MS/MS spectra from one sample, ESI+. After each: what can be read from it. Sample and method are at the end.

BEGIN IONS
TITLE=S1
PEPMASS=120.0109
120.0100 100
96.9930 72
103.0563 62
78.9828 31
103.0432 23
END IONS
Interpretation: Ion formula probably C3H6NO2S+. A better scan would help confirm this. It comes off at 42 s.

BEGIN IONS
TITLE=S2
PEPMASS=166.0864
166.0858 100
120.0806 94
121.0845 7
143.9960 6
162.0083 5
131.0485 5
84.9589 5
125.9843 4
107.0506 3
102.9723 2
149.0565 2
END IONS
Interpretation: Best structure, with high confidence: Phenylalanine, NC(Cc1ccccc1)C(=O)O (C9H11NO2, [M+H]+). Class: Carboxylic acids and derivatives. A better scan would help confirm this. It comes off at 43 s.
Candidates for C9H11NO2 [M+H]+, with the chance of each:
  0.91 Phenylalanine, NC(Cc1ccccc1)C(=O)O
  0.09 other
Annotated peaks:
  120.0806: C8H10N+ phenylalanine immonium
  131.0485: C9H7O+
  166.0858: C9H12NO2+ (precursor)

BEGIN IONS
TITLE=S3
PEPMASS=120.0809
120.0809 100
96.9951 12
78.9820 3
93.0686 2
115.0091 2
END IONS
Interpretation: Ion formula probably C8H10N+. A better scan would help confirm this. It comes off at 45 s.

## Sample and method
Organism or sample type: Citrus sinensis
Acquired on: maXis 4G
Preparation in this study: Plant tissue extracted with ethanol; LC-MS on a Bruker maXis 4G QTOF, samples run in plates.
This injection: health: Unclassified; strain: Parson Brown; genotype: rootstock: Sour Orange; hlb disease rating: 0.5; material: Budwood
Data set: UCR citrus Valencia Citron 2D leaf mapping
